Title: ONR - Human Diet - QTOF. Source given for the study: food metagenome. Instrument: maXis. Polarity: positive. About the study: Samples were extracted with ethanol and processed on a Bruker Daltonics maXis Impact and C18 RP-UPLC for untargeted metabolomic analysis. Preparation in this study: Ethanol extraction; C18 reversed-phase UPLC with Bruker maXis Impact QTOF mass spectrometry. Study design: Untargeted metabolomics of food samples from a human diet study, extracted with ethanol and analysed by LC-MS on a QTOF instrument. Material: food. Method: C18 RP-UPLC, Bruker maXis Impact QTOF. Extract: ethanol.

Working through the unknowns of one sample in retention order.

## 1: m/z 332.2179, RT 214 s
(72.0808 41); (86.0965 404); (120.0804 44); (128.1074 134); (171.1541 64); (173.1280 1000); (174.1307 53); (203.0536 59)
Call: Tentatively Ser-Ile-Leu, CCC(C)C(NC(=O)C(N)CO)C(=O)NC(CC(C)C)C(=O)O or a related isomer (C15H29N3O5, [M+H]+). Class: Carboxylic acids and derivatives.
Peak formulas, by exact mass: 173.1280 C8H17N2O2+; 128.1074 C7H14NO+; 120.0804 C8H10N+; 86.0965 C5H12N+; 72.0808 C4H10N+
Ranked candidates for C15H29N3O5 [M+H]+: 16% Ser-Ile-Ile, CCC(C)C(NC(=O)C(NC(=O)C(N)CO)C(C)CC)C(=O)O; 10% Ser-Ile-Leu, CCC(C)C(NC(=O)C(N)CO)C(=O)NC(CC(C)C)C(=O)O; 4% Ser-Leu-Leu, CC(C)CC(NC(=O)C(CC(C)C)NC(=O)C(N)CO)C(=O)O; 4% Ser-Leu-Ile, CCC(C)C(NC(=O)C(CC(C)C)NC(=O)C(N)CO)C(=O)O; 66% something else

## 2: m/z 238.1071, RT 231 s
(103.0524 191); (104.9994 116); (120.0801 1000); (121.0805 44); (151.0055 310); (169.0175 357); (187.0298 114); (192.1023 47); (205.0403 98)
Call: C12H16NO4+; most likely C12H15NO4 as [M+H]+. No structure assigned. Some main peaks are unassigned, so the spectrum may be mixed.

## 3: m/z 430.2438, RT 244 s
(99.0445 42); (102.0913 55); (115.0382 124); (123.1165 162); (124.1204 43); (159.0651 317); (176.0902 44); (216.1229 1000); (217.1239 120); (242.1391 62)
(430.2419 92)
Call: [M+H]+ of C21H35NO8, probably COC(=O)CCC(=O)OCCN1C(C)(C)CC(OC(=O)CCC(=O)OC)CC1(C)C. Class: Carboxylic acids and derivatives.
Peak formulas, by exact mass: 430.2419 precursor; 242.1391 C12H20NO4+; 216.1229 C10H18NO4+; 159.0651 C7H11O4+; 123.1165 C9H15+; 115.0382 C5H7O3+; 102.0913 C5H12NO+; 99.0445 C5H7O2+
Ranked candidates for C21H35NO8 [M+H]+: 78% COC(=O)CCC(=O)OCCN1C(C)(C)CC(OC(=O)CCC(=O)OC)CC1(C)C; 22% something else

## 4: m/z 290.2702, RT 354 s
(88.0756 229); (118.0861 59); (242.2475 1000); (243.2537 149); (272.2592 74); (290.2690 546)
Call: Ion formula probably C16H36NO3+.
Peak formulas, by exact mass: 290.2690 precursor; 242.2475 C15H32NO+ (CH4O2 lost); 118.0861 C5H12NO2+; 88.0756 C4H10NO+
Ranked candidates for C16H36NO3 [M]+: 43% dodecyl-hydroxy-bis(2-hydroxyethyl)azanium, CCCCCCCCCCCC[N+](O)(CCO)CCO; 57% something else

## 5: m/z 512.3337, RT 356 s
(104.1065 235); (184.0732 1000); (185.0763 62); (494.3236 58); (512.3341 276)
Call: Tentatively the lipid LPC 16:0;O (C24H50NO8P, [M+H]+).
Peak formulas, by exact mass: 512.3341 precursor; 494.3236 C24H49NO7P+ (H2O lost); 184.0732 C5H15NO4P+; 104.1065 C5H14NO+

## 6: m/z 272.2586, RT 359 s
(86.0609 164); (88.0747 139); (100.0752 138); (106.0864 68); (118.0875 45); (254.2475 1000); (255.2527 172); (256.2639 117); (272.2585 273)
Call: C16H34NO2+; most likely C16H33NO2 as [M+H]+. No structure assigned.
Peak formulas, by exact mass: 272.2585 precursor; 254.2475 C16H32NO+ (H2O lost); 106.0864 C4H12NO2+; 100.0752 C5H10NO+; 88.0747 C4H10NO+
Ranked candidates for C16H33NO2 [M+H]+: 11% CCCCCCCCCCCCN1CCOC(O)C1 (in silico); 89% something else

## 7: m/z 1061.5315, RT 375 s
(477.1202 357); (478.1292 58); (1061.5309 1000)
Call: Tentatively 3-Rha(1-2)Ara(1-2)GluA-22-DDMP Soyasaponenol B (NMR), CC1=C(O)C(=O)CC(OC2CC(C)(C)CC3C4=CCC5C6(C)CCC(OC7OC(C(=O)O)C(O)C(O)C7OC7OCC(O)C(O)C7OC7OC(C)C(O)C(O)C7O)C(C)(CO)C6CCC5(C)C4(C)CCC23C)O1 or a related isomer (C53H82O20, [M+Na]+). Class: Organooxygen compounds. A better scan would help confirm this.
Peak formulas, by exact mass: 1061.5309 precursor; 477.1202 C17H26NaO14+
Ranked candidates for C53H82O20 [M+Na]+: 34% 3-Rha(1-2)Ara(1-2)GluA-22-DDMP Soyasaponenol B (NMR), CC1=C(O)C(=O)CC(OC2CC(C)(C)CC3C4=CCC5C6(C)CCC(OC7OC(C(=O)O)C(O)C(O)C7OC7OCC(O)C(O)C7OC7OC(C)C(O)C(O)C7O)C(C)(CO)C6CCC5(C)C4(C)CCC23C)O1; 66% something else

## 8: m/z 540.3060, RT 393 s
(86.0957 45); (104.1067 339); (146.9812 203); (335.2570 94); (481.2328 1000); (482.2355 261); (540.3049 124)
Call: C26H48NNaO7P+; most likely C26H48NO7P as [M+Na]+. No structure assigned. Class: Glycerophospholipids.
Peak formulas, by exact mass: 540.3049 precursor; 481.2328 C23H39NaO7P+ (C3H9N lost); 335.2570 C21H35O3+; 146.9812 C2H5NaO4P+; 104.1067 C5H14NO+; 86.0957 C5H12N+

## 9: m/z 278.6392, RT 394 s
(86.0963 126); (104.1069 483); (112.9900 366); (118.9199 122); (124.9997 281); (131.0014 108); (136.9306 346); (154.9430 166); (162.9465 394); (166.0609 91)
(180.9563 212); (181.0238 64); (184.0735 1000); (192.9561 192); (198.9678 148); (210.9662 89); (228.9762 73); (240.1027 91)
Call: Formula: undetermined. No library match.

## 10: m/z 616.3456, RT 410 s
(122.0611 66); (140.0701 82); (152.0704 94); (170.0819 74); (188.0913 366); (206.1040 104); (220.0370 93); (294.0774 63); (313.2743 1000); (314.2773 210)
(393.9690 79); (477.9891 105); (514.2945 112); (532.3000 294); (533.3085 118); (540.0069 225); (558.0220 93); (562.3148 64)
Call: C27H55NO12P+; most likely C27H54NO12P as [M+H]+. No structure assigned.

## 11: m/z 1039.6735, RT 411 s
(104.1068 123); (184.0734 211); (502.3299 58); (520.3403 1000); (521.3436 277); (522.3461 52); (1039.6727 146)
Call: Ion formula probably C52H101N2O14P2+. Some main peaks are unassigned, so the spectrum may be mixed.

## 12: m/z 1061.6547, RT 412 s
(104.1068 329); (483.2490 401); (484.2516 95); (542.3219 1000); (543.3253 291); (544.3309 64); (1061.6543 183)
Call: Ion formula probably C52H100N2NaO14P2+. Some main peaks are unassigned, so the spectrum may be mixed.

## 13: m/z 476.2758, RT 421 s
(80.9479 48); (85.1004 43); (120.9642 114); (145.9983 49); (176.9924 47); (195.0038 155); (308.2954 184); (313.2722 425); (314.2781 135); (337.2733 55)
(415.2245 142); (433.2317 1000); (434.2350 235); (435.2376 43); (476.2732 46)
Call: Tentatively the lipid LPE 16:0 (C21H44NO7P, [M+Na]+).
Peak formulas, by exact mass: 476.2732 precursor; 433.2317 C19H39NaO7P+ (C2H5N lost); 313.2722 C19H37O3+; 176.9924 C3H7NaO5P+; 145.9983 C2H6NNaO3P+; 85.1004 C6H13+

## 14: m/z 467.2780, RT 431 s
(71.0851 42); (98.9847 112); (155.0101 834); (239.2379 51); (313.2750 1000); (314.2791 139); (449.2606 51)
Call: Ion formula probably C22H44O8P+. Another ion of the same compound would help confirm this.

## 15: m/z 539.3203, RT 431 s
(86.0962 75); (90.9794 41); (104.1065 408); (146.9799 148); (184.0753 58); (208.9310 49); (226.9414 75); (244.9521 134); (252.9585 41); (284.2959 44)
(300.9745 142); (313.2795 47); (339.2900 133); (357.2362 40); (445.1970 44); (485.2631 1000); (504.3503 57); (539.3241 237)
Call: By mass alone: 104.1065 C5H14NO+, 86.0962 C5H12N+. Possible markers: 104.1065 (choline). Formula: undetermined. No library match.
